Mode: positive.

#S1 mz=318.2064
# TALL (>30%)
300.195 [C19H26NO2+ loss of H2O]
# MEDIUM (10-30%)
301.200, 318.206 [C19H28NO3+ precursor]
# SHORT (<10%)
95.053, 105.073, 119.088, 123.083, 123.120, 133.105, 135.082, 136.088, 145.070, 145.103, 146.113, 147.118, 149.058, 149.097, 159.117, 163.082, 169.105, 171.083, 171.119, 173.097, 175.109, 189.132, 191.107, 197.093, 198.126, 199.138, 201.126, 211.108, 211.142, 237.164, 243.173, 271.169, 273.092
-> Tentative composition C19H28NO3+. This scan alone may not settle the call. Confidence 0.79. Retention 3.4 min.

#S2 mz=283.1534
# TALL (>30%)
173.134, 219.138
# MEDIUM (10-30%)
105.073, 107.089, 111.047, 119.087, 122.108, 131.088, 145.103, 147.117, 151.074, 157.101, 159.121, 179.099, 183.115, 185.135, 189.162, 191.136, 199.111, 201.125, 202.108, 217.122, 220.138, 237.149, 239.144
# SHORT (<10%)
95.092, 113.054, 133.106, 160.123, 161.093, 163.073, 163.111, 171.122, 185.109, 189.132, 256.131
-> Likely formula C15H22O5 ([M+H]+, ion C15H23O5+). Retention 3.7 min.

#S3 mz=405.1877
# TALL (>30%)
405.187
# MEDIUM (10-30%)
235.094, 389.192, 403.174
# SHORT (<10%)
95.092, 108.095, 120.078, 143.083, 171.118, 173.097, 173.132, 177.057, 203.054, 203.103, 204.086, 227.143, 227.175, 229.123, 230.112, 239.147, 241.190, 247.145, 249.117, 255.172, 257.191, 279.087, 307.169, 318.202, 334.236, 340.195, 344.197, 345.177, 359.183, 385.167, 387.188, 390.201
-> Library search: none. Formula: undetermined. Small ions: 171.118 C13H15+. Retention 3.8 min.

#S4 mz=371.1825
# TALL (>30%)
371.183 [C20H28NaO5+ precursor]
# MEDIUM (10-30%)
107.087 [C8H11+], 121.107, 123.081 [C8H11O+], 126.064, 133.103, 135.116, 143.081, 145.102 [C11H13+], 149.098 [C10H13O+], 151.112 [C10H15O+], 159.116, 173.130, 175.150 [C13H19+ loss of C7H9NaO5], 181.122 [C11H17O2+ loss of C9H11NaO3], 187.121, 197.128, 199.147, 201.128 [C14H17O+ loss of C6H11NaO4], 202.112, 211.141, 213.169, 225.164 [C17H21+ loss of C3H7NaO5], 243.180, 247.167 [C14H24NaO2+ loss of C6H4O3], 261.188 [C17H25O2+ loss of C3H3NaO3], 269.192 [C19H25O+ loss of CH3NaO4], 271.087, 276.225, 287.201, 297.184 [C18H26NaO2+ loss of C2H2O3]
# SHORT (<10%)
159.081 [C11H11O+], 161.063, 198.142 [C15H18+•], 217.163, 245.157
-> Tentative composition C20H28NaO5+. Confidence 0.58. Retention 4.0 min.

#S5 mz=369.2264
# TALL (>30%)
119.089, 135.117 [C10H15+], 145.102 [C11H13+], 147.118 [C11H15+], 159.119, 171.119 [C13H15+ loss of C7H18O6], 173.133 [C13H17+ loss of C7H16O6], 227.178, 241.197 [C18H25+ loss of C2H8O6], 257.191 [C18H25O+ loss of C2H8O5], 269.189, 275.201 [C18H27O2+ loss of C2H6O4], 287.201 [C19H27O2+ loss of CH6O4]
# MEDIUM (10-30%)
105.073, 107.089, 133.103 [C10H13+], 157.102 [C12H13+], 173.098 [C12H13O+ loss of C8H20O5], 174.135, 175.111, 183.118 [C14H15+ loss of C6H18O6], 185.134 [C14H17+ loss of C6H16O6], 187.147, 199.148 [C15H19+ loss of C5H14O6], 201.166 [C15H21+ loss of C5H12O6], 211.145, 213.125, 213.163, 227.141, 245.188, 251.178, 259.205, 261.187 [C17H25O2+ loss of C3H8O4], 273.190, 305.211 [C19H29O3+ loss of CH2O2 + H2O], 315.195 [C20H27O3+ loss of 3 H2O]
-> Likely formula C20H32O6 ([M+H]+, ion C20H33O6+). This scan alone may not settle the call. Confidence 0.76. Retention 4.0 min.

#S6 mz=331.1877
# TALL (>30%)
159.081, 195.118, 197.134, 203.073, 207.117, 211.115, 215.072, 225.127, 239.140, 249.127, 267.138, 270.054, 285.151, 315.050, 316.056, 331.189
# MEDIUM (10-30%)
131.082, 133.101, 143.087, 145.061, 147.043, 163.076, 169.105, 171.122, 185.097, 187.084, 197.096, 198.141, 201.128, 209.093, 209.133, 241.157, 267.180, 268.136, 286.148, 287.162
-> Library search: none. Formula: undetermined. Small ions: 145.061 C5H9N2O3+. Retention 4.2 min.

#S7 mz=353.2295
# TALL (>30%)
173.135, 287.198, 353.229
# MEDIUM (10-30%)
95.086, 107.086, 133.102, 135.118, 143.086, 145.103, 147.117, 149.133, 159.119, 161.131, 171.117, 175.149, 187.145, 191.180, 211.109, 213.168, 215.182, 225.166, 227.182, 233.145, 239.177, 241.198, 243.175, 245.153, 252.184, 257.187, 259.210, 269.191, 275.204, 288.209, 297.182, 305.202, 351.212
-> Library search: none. Formula: undetermined. Mass differences fit C6H10O5 to 191.180. Small ions: 149.133 C11H17+, 147.117 C11H15+, 145.103 C11H13+, 143.086 C11H11+, 135.118 C10H15+, 133.102 C10H13+, 107.086 C8H11+, 95.086 C7H11+. Retention 4.4 min.

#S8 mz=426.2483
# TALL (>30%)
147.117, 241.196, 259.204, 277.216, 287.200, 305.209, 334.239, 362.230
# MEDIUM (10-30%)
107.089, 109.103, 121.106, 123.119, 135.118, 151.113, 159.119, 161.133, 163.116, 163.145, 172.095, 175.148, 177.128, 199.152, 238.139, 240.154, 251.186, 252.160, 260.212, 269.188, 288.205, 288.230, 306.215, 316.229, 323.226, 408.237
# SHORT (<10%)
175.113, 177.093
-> Likely formula C22H35NO7 ([M+H]+, ion C22H36NO7+). Retention 4.4 min.

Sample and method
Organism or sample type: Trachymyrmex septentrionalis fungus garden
Acquired on: maXis
Study design: Fungus gardens of the fungus-growing ant Trachymyrmex septentrionalis were treated with Trichoderma sp. JKS1884 or PBS control or left untreated (dry), with or without ants. Fungus garden and ant extracts were sampled at day 0, 2 and 4 to follow metabolite changes during colonization.
Time: day 4
Treatment: untreated (dry)
Extract: dichloromethane:methanol 2:1
Material: fungus garden
Title: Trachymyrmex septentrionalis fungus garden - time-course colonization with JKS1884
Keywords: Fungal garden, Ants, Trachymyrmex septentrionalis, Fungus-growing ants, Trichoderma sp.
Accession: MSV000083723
